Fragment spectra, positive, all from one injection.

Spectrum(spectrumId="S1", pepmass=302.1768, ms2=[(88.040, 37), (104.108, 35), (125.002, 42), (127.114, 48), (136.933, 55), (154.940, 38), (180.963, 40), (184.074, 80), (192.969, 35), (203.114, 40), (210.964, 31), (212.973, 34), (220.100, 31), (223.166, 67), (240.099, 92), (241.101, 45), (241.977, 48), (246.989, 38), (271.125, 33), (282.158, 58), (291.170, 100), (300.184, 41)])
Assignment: By mass alone: 88.040 C3H6NO2+. No formula scored well. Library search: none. RT 8.3 min.

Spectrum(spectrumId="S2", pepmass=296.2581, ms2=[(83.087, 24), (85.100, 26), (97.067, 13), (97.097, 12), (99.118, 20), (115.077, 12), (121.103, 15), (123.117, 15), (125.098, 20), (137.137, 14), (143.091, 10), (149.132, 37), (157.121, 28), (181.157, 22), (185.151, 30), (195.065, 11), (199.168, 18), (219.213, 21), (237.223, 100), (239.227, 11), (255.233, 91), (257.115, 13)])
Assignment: Best ion formula, uncertain: C18H34NO2+. RT 9.6 min.

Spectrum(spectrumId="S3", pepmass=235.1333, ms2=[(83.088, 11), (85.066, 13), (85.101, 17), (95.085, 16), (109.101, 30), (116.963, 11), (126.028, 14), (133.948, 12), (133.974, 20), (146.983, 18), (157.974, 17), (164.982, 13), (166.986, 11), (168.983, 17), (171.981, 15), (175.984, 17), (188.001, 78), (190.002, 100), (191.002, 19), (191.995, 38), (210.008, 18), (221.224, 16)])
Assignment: By mass alone: 109.101 C8H13+, 95.085 C7H11+, 85.101 C6H13+, 85.066 C5H9O+. No formula scored well. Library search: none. RT 9.6 min.

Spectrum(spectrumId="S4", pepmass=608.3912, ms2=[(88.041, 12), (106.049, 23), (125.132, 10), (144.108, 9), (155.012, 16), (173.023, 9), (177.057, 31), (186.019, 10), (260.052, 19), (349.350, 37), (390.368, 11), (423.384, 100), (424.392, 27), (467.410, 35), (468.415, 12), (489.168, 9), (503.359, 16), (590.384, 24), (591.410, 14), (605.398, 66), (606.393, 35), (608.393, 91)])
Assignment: Likely the lipid LPS 24:1 (C30H58NO9P, [M+H]+). RT 11.0 min.

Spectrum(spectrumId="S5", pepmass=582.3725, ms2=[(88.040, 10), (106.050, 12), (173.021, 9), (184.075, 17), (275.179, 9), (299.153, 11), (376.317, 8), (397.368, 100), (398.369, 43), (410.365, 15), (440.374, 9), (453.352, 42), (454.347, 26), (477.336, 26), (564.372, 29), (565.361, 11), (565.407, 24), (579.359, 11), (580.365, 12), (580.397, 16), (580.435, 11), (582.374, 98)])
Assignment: By mass alone: 106.050 C3H8NO3+, 88.040 C3H6NO2+. No formula scored well. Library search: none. RT 11.0 min.

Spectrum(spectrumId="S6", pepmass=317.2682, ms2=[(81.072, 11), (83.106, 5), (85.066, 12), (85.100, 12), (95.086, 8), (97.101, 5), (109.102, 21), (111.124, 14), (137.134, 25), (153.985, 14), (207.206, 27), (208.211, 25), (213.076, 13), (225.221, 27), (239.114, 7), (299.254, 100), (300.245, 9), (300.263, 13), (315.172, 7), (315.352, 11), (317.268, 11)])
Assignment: C18H37O4+; most likely C18H36O4 as [M+H]+. No structure assigned. RT 13.6 min.

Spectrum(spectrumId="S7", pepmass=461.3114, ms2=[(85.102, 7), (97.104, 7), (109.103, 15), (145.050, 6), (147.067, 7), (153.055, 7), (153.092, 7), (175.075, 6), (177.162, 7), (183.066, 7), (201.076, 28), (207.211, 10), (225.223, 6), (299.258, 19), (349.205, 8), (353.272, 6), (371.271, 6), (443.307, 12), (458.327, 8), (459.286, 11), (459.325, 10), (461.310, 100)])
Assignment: By mass alone: 153.092 C9H13O2+, 153.055 C8H9O3+, 145.050 C6H9O4+. No formula scored well. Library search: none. RT 13.6 min.

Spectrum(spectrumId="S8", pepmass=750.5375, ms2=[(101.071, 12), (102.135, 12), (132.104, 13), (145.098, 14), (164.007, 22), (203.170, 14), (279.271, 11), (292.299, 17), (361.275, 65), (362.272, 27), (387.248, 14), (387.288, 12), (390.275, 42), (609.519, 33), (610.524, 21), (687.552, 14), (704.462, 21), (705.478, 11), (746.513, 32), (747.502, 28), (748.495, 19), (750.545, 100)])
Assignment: Neutral losses: C2H8NO4P to 609.519. By mass alone: 145.098 C6H13N2O2+, 101.071 C4H9N2O+. No formula scored well. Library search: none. RT 14.4 min.

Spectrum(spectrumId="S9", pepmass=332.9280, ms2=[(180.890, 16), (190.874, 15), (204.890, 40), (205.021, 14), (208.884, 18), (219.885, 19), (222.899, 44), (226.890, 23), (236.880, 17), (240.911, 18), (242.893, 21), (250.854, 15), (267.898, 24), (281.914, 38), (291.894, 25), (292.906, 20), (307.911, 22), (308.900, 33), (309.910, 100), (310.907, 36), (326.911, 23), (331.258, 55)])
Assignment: Reads as inorganic or metal-containing ion. Estimated probability 0.65. RT 15.0 min.

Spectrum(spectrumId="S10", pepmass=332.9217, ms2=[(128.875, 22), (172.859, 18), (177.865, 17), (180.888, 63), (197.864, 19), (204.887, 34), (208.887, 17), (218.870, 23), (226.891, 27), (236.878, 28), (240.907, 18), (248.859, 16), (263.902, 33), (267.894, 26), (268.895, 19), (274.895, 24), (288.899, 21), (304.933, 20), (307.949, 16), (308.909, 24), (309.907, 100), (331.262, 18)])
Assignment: Reads as inorganic or metal-containing ion. Estimated probability 0.65. RT 15.0 min.

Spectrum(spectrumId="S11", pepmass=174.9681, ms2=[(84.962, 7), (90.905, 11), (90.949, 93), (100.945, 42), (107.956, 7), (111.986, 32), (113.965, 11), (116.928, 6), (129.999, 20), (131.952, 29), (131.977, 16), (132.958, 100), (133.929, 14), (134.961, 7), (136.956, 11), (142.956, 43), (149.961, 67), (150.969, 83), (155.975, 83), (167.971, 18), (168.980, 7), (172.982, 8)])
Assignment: Reads as inorganic or metal-containing ion. Estimated probability 0.65. RT 15.0 min.

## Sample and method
Species: Mus musculus
MS platform: maXis
Treatment: high-fat diet
Genotype: wild type
Extract: ethanol-water (9:1)
Material: feces
Antibiotics: none
Strain: C57Bl/6
Method: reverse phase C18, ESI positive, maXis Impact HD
Health: NASH, obesity, HCC
Time: 11 months
Study: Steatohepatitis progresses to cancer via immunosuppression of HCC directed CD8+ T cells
